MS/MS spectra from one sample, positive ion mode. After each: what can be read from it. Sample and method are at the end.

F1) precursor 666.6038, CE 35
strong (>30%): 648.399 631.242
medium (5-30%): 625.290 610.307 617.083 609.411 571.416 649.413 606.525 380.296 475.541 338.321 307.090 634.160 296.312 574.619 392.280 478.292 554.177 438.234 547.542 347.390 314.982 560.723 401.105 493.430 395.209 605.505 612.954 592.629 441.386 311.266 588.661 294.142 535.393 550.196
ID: Tentative composition C41H80NO5+. This scan alone may not settle the call. Much of the strong signal is not assigned to this ion. The spectrum may be mixed. RT = 5282 s

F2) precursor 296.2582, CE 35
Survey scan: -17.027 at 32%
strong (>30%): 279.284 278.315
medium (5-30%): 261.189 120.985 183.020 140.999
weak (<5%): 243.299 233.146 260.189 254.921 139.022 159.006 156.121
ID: Tentative composition C18H34NO2+. Much of the strong signal is not assigned to this ion. RT = 5373 s

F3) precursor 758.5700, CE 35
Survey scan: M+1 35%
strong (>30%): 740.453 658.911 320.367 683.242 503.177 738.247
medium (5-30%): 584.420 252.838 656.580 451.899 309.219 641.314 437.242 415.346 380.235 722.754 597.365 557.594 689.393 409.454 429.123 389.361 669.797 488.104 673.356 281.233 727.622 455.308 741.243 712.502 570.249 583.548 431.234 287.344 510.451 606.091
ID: Assigned ions: 389.361 C23H49O4+, 380.235 C21H35NO3P+, 309.219 C15H34O4P+. Tentative composition C42H81NO8P+. Much of the strong signal is not assigned to this ion. RT = 5340 s

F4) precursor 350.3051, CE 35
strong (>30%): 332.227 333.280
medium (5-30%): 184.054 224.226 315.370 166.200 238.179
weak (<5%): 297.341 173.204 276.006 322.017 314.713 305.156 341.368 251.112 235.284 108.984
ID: Tentative composition C22H40NO2+. Much of the strong signal is not assigned to this ion. RT = 5264 s

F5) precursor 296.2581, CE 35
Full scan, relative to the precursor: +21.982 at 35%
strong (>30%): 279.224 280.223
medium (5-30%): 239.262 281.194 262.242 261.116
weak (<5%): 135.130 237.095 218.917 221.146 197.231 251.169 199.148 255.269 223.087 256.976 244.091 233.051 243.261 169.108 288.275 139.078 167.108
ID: Tentative composition C18H34NO2+. Much of the strong signal is not assigned to this ion. RT = 5326 s

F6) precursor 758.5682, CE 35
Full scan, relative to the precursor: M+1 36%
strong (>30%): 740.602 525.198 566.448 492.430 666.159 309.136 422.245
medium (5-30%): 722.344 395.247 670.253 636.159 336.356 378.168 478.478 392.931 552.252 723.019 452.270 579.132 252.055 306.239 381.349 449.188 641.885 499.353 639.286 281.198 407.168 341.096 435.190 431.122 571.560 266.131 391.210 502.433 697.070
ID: Peaks explained: 499.353 C28H52O5P+, 378.168 C16H29NO7P+. Tentative composition C42H81NO8P+. Much of the strong signal is not assigned to this ion. RT = 5255 s

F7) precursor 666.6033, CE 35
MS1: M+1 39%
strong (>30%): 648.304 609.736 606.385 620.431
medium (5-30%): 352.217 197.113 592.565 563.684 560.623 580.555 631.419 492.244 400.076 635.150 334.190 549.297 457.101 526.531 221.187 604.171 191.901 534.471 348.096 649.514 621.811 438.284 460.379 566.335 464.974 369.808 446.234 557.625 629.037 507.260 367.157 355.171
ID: Tentative composition C41H80NO5+. Much of the strong signal is not assigned to this ion. RT = 5278 s

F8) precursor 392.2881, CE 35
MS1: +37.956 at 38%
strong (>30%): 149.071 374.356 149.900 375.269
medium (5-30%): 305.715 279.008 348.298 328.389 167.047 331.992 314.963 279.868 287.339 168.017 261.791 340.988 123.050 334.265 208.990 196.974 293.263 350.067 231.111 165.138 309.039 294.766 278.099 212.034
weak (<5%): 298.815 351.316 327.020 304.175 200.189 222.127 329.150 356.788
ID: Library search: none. No formula scored well. Precursor loses CO2 to 348.298. RT = 5361 s

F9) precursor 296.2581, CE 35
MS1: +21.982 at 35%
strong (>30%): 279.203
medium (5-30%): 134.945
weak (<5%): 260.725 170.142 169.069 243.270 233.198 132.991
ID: Tentative composition C18H34NO2+. Much of the strong signal is not assigned to this ion. RT = 5327 s

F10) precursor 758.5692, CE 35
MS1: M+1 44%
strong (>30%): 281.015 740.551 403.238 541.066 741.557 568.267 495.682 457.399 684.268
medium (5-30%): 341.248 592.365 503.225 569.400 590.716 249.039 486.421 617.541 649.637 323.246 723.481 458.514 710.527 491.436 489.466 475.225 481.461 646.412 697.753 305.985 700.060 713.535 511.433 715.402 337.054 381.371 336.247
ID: Peaks explained: 489.466 C33H61O2+, 481.461 C31H61O3+, 341.248 C23H33O2+. Tentative composition C42H81NO8P+. RT = 5316 s

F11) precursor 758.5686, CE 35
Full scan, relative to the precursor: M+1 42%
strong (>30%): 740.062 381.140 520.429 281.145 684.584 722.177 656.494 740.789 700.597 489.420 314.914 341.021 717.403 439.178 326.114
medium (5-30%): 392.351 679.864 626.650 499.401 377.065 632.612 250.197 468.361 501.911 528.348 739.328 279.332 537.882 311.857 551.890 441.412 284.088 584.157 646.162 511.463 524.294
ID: Tentative composition C42H81NO8P+. Much of the strong signal is not assigned to this ion. RT = 5289 s

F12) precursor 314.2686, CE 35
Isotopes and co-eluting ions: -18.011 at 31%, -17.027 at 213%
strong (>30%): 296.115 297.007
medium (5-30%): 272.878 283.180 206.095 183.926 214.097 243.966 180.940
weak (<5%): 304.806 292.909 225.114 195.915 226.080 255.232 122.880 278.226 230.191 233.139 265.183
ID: Tentative composition C18H36NO3+. Much of the strong signal is not assigned to this ion. RT = 5359 s

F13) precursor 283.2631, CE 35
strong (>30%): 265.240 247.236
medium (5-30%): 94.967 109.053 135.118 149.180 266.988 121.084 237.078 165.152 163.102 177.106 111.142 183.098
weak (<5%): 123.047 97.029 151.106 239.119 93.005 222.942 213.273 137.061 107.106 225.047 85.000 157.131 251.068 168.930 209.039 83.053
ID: Tentative composition C18H35O2+. Much of the strong signal is not assigned to this ion. RT = 5267 s

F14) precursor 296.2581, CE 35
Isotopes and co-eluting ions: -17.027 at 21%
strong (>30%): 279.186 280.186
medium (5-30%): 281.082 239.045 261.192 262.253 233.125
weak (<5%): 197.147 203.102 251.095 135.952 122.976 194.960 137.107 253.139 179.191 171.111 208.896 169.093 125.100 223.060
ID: Tentative composition C18H34NO2+. Much of the strong signal is not assigned to this ion. RT = 5324 s

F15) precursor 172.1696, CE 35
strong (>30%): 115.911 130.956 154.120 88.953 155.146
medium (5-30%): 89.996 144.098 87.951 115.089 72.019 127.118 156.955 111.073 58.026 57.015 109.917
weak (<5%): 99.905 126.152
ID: Tentative composition C10H22NO+. Much of the strong signal is not assigned to this ion. RT = 5298 s

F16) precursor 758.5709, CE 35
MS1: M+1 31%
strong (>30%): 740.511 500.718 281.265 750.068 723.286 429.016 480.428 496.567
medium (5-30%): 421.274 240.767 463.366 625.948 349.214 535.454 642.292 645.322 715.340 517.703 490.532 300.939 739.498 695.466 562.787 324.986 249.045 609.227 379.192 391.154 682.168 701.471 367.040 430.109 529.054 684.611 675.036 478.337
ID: Tentative composition C42H81NO8P+. This scan alone may not settle the call. Much of the strong signal is not assigned to this ion. RT = 5344 s

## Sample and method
MS platform: LTQ-FT (Thermo Fisher Scientific)
Run details: a blank or control run
Dataset: LC-MS analysis of parsley
